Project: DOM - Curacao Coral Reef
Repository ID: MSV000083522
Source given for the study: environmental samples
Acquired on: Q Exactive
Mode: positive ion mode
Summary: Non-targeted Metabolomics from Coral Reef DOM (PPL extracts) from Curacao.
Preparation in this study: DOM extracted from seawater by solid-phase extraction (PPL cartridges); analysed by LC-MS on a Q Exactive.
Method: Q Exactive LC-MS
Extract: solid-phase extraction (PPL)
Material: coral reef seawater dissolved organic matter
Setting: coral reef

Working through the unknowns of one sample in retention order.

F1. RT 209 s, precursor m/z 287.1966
91.0542   34; 109.0284   26; 117.0698   59 [C9H9+]; 119.0855   61 [C9H11+]; 125.0596   86 [C7H9O2+]; 133.1011   44 [C10H13+]; 135.1167   24; 142.0863   58 [C7H12NO2+]; 143.0703   38; 143.0855   24; 161.0961   568 [C11H13O+]; 163.1117   70 [C11H15O+]; 178.1227   26; 179.1066   264 [C11H15O2+]; 189.0909   461; 206.1175   48 [C12H16NO2+]; 207.1015   168; 224.1282   232 [C12H18NO3+]; 225.1122   174; 242.1387   999 [C12H20NO4+]; 243.1227   576
-> Best ion formula, uncertain: C14H27N2O4+. This ion alone may not settle the call.

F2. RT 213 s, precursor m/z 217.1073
83.0492   166 [C5H7O+]; 83.0855   29; 85.0649   70 [C5H9O+]; 89.0231   27; 89.0597   124 [C4H9O2+]; 93.0699   70 [C7H9+]; 94.0733   75; 101.0598   148 [C5H9O2+]; 111.0441   632 [C6H7O2+]; 111.0803   32; 113.0595   36; 118.0731   36; 121.0649   32; 127.0753   49 [C7H11O2+]; 129.0546   176 [C6H9O3+]; 135.0802   62 [C9H11O+]; 136.0839   189; 149.0598   25; 153.0911   56 [C9H13O2+]; 154.0944   125; 155.0703   999 [C8H11O3+]; 164.0788   219; 173.0809   866 [C8H13O4+]; 181.0857   30; 182.0894   74; 199.0966   156 [C10H15O4+]; 200.0998   667; 217.1071   787 [precursor]
-> Best ion formula, uncertain: C10H17O5+.

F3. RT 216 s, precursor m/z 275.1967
81.0701   25; 91.0543   45 [C7H7+]; 99.0440   38; 107.0854   32; 114.0915   29; 116.0705   29; 121.1013   76; 125.0964   33; 131.0855   122 [C10H11+]; 133.1010   59 [C10H13+]; 134.1045   32; 139.1115   51 [C9H15O+]; 143.0704   29; 144.0734   28; 149.0962   136 [C10H13O+]; 153.0910   167; 158.1047   34; 162.0996   27; 166.1228   31; 167.1066   159 [C10H15O2+]; 176.1153   127; 177.0908   39; 195.1016   712; 203.1066   27; 204.1102   141; 212.1282   999 [C11H18NO3+]; 213.1122   295; 230.1388   119 [C11H20NO4+]
-> Best ion formula, uncertain: C13H27N2O4+.

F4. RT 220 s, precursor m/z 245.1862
86.0965   97 [C5H12N+]; 91.0542   26; 95.0854   22; 119.0855   392 [C9H11+]; 137.0960   358 [C9H13O+]; 147.0803   103; 165.0910   684; 182.1174   606 [C10H16NO2+]; 183.1013   48; 200.1279   999 [C10H18NO3+]; 201.1119   222
-> Ion C12H25N2O3+, likely [M+H]+ of C12H24N2O3; structure open. Likely class: Carboxylic acids and derivatives. A better scan would help confirm this.

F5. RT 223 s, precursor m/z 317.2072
135.0439   27; 173.0961   41 [C12H13O+]; 177.0909   221; 191.1066   135 [C12H15O2+]; 194.1175   141; 195.1015   108; 201.0910   33; 218.1177   27; 219.1016   297; 236.1281   999 [C13H18NO3+]; 237.1120   145; 254.1387   427 [C13H20NO4+]
-> Ion C15H29N2O5+, likely [M+NH4]+ of C15H25NO5; structure open.

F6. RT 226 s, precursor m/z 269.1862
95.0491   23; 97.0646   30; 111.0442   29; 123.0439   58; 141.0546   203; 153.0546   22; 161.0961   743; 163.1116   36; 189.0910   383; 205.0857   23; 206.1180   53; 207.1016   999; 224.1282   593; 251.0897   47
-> Precursor loses C2H7N to 224.1282. By mass alone: 141.0546 C7H9O3+, 123.0439 C7H7O2+. Ranked ion formulas (unconfirmed): C14H25N2O3+ (score 0.11, explains 63%).

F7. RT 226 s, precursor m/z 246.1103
81.0336   10 [C5H5O+]; 91.0543   10 [C7H7+]; 95.0856   12 [C7H11+]; 99.0440   15 [C5H7O2+]; 105.0700   13 [C8H9+]; 107.0856   12 [C8H11+]; 109.0648   13 [C7H9O+]; 119.0857   24 [C9H11+]; 123.0807   16 [C8H11O+]; 137.0964   16 [C9H13O+]; 147.0808   22 [C10H11O+]; 148.1118   53 [C10H14N+]; 151.0752   29 [C9H11O2+]; 162.1280   22 [C11H16N+]; 163.0536   25; 164.0566   23; 165.0911   62 [C10H13O2+]; 169.0863   30 [C9H13O3+]; 183.1020   40 [C10H15O3+]; 192.1386   9; 193.0859   96 [C11H13O3+]; 193.1228   10 [C12H17O2+]; 196.0963   11 [C10H14NO3+]; 210.1490   31; 211.0964   79; 228.1213   38; 229.1075   89 [C12H16NNaO2+•]; 246.1104   999 [precursor]
-> Best ion formula, uncertain: C12H17NNaO3+.
Chance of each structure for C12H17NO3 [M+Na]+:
- N-acetyl homoveratrylamine, COc1ccc(CCNC(C)=O)cc1OC 21%
- Bucetin, CCOc1ccc(NC(=O)CC(C)O)cc1 14%
- something else 65%

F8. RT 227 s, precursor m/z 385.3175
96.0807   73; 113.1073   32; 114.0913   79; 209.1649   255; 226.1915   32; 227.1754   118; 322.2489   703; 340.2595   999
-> Precursor loses C2H7N to 340.2595. Ranked ion formulas (unconfirmed): C20H41N4O3+ (score 0.80, explains 100%). The first would be C20H40N4O3 as [M+H]+. Under C20H41N4O3+: assigned ions: 340.2595 C18H34N3O3+, 322.2489 C18H32N3O2+, 227.1754 C12H23N2O2+, 209.1649 C12H21N2O+, 114.0913 C6H12NO+, 96.0807 C6H10N+.

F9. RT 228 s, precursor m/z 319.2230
95.0489   52 [C6H7O+]; 95.0856   108 [C7H11+]; 111.0441   77 [C6H7O2+]; 115.0391   135 [C5H7O3+]; 119.0856   99 [C9H11+]; 121.1009   71; 133.1012   140 [C10H13+]; 139.0754   46 [C8H11O2+]; 141.0912   104 [C8H13O2+]; 147.0805   140 [C10H11O+]; 158.1176   714 [C8H16NO2+]; 159.1018   132 [C8H15O3+]; 159.1167   53 [C12H15+]; 161.0960   171 [C11H13O+]; 175.1118   246 [C12H15O+]; 189.0913   248; 193.1222   290 [C12H17O2+]; 203.1066   245; 207.1017   111; 210.1481   49 [C12H20NO2+]; 221.1183   216; 224.1279   67 [C12H18NO3+]; 238.1193   50; 238.1437   975 [C13H20NO3+]; 239.1277   511; 256.1186   58; 256.1543   999 [C13H22NO4+]; 274.1644   77 [C13H24NO5+]
-> Best ion formula, uncertain: C15H31N2O5+.

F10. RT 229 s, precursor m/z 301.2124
91.0541   32; 93.0698   32; 109.0647   36; 110.0599   35; 111.0439   71 [C6H7O2+]; 128.0705   66 [C6H10NO2+]; 129.0546   22; 131.0854   41 [C10H11+]; 133.1010   224 [C10H13+]; 137.0596   161 [C8H9O2+]; 147.1167   38; 157.1011   192 [C12H13+]; 159.1167   91 [C12H15+]; 175.1116   401 [C12H15O+]; 177.1272   69 [C12H17O+]; 185.0958   31; 192.1381   22; 193.1222   780 [C12H17O2+]; 203.1064   480; 220.1331   145 [C13H18NO2+]; 221.1172   644; 238.1437   424 [C13H20NO3+]; 239.1277   783; 256.1542   999 [C13H22NO4+]
-> Best ion formula, uncertain: C15H29N2O4+.

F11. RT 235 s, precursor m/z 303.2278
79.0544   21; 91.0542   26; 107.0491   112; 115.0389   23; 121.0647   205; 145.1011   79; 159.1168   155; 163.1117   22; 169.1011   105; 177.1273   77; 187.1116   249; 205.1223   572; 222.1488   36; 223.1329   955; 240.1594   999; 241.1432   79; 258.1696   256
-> Precursor loses C2H7N to 258.1696.

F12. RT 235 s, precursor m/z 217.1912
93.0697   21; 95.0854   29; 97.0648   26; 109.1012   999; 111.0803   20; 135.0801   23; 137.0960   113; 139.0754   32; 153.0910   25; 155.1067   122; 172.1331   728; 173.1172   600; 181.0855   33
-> Possibly a dimer of the ion at 109.1012. Precursor loses C2H7N to 172.1331. By mass alone: 172.1331 C9H18NO2+, 109.1012 C8H13+.

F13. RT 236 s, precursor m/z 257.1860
79.0544   58 [C6H7+]; 81.0700   192 [C6H9+]; 93.0699   82 [C7H9+]; 95.0856   103 [C7H11+]; 99.0804   105 [C6H11O+]; 125.0596   144 [C7H9O2+]; 133.1012   73 [C10H13+]; 135.0804   311 [C9H11O+]; 135.1167   90 [C10H15+]; 149.0961   97 [C10H13O+]; 149.1324   62 [C11H17+]; 159.1168   186 [C12H15+]; 161.1324   139 [C12H17+]; 167.1066   493 [C10H15O2+]; 176.1156   113; 177.0914   161; 177.1273   565 [C12H17O+]; 179.1429   262 [C12H19O+]; 194.1171   999 [C11H16NO2+]; 194.1538   705 [C12H20NO+]; 195.1015   859; 196.1695   194 [C12H22NO+]; 204.1101   121; 205.1226   64; 212.1279   243 [C11H18NO3+]; 222.1208   75; 239.1463   58; 257.1858   183 [precursor]
-> Best ion formula, uncertain: C13H25N2O3+.

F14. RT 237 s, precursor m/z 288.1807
95.0492   171 [C6H7O+]; 97.0647   59 [C6H9O+]; 107.0492   66 [C7H7O+]; 111.0443   84 [C6H7O2+]; 113.0598   114 [C6H9O2+]; 121.0648   52 [C8H9O+]; 123.0441   52 [C7H7O2+]; 125.0597   128 [C7H9O2+]; 135.0805   61 [C9H11O+]; 137.0596   72 [C8H9O2+]; 139.0755   51 [C8H11O2+]; 147.0806   63 [C10H11O+]; 149.0600   154 [C9H9O2+]; 161.0959   75 [C11H13O+]; 165.0910   208; 179.1063   70 [C11H15O2+]; 180.1100   65; 189.0911   168 [C12H13O2+]; 190.0941   61; 207.1017   999 [C12H15O3+]; 209.1173   59 [C12H17O3+]; 225.1123   405 [C12H17O4+]; 235.0968   281; 243.1429   56; 253.1070   460; 257.1581   77; 271.1174   179; 288.1832   90 [precursor]
-> Best ion formula, uncertain: C14H26NO5+.

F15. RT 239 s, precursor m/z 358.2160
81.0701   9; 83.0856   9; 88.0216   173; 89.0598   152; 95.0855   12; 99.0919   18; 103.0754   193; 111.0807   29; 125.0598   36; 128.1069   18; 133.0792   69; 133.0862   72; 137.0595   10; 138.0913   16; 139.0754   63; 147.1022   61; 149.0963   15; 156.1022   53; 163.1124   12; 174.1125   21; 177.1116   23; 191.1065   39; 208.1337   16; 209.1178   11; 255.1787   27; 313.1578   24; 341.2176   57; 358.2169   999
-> Precursor loses C2H7N to 313.1578. By mass alone: 174.1125 C8H16NO3+, 156.1022 C8H14NO2+, 149.0963 C10H13O+, 139.0754 C8H11O2+, 138.0913 C8H12NO+, 133.0862 C6H13O3+, 128.1069 C7H14NO+, 125.0598 C7H9O2+, 111.0807 C7H11O+, 103.0754 C5H11O2+, 99.0919 C5H11N2+, 95.0855 C7H11+, 89.0598 C4H9O2+. Often a marker: 133.0862 (polyethylene glycol unit), 89.0598 (polyethylene glycol unit); isomers are possible.

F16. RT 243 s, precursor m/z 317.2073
88.0217   40; 111.0439   40 [C6H7O2+]; 125.0596   35; 149.0961   49 [C10H13O+]; 163.0754   158 [C10H11O2+]; 163.1111   40 [C11H15O+]; 173.0961   75 [C12H13O+]; 177.0909   334; 180.1016   40; 187.0757   49; 190.1225   39; 191.1066   223 [C12H15O2+]; 194.1173   39; 195.1015   232; 201.0910   45; 204.1020   38; 205.0861   170; 209.1173   95 [C12H17O3+]; 218.1175   136 [C13H16NO2+]; 219.1015   395; 222.1125   300 [C12H16NO3+]; 229.0941   34; 236.1280   585 [C13H18NO3+]; 237.1121   999; 254.1387   950 [C13H20NO4+]; 255.1227   91; 272.1496   169 [C13H22NO5+]; 317.2089   482 [precursor]
-> Ion C15H29N2O5+, likely [M+NH4]+ of C15H25NO5; structure open.

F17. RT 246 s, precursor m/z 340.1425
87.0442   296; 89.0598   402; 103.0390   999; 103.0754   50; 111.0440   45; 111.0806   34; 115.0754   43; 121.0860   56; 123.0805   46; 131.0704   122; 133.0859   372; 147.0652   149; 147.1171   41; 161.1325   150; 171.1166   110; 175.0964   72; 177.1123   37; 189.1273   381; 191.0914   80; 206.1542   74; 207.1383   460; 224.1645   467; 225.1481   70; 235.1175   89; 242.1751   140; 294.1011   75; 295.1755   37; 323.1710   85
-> By mass alone: 171.1166 C13H15+, 161.1325 C12H17+, 147.0652 C6H11O4+, 133.0859 C6H13O3+, 131.0704 C6H11O3+, 103.0754 C5H11O2+, 103.0390 C4H7O3+, 89.0598 C4H9O2+, 87.0442 C4H7O2+. Often a marker: 133.0859 (polyethylene glycol unit), 89.0598 (polyethylene glycol unit); isomers are possible.

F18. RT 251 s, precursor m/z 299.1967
137.0596   38; 173.0963   32; 191.1065   63 [C12H15O2+]; 195.1015   158 [C11H15O3+]; 201.0905   39; 209.1172   148 [C12H17O3+]; 218.1173   41 [C13H16NO2+]; 219.1015   143; 236.1279   88 [C13H18NO3+]; 237.1122   189; 254.1387   999 [C13H20NO4+]; 263.1084   30; 282.1996   24
-> Best ion formula, uncertain: C15H27N2O4+. This ion alone may not settle the call.

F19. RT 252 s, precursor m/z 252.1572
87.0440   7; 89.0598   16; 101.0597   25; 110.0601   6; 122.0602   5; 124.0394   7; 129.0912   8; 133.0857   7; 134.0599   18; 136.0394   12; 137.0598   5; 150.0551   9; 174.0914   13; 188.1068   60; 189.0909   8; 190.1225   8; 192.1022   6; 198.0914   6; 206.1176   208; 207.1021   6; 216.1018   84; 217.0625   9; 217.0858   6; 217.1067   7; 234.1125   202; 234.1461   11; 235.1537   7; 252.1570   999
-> Ion formula C12H23NNaO3+; adduct and structure open. This ion alone may not settle the call.
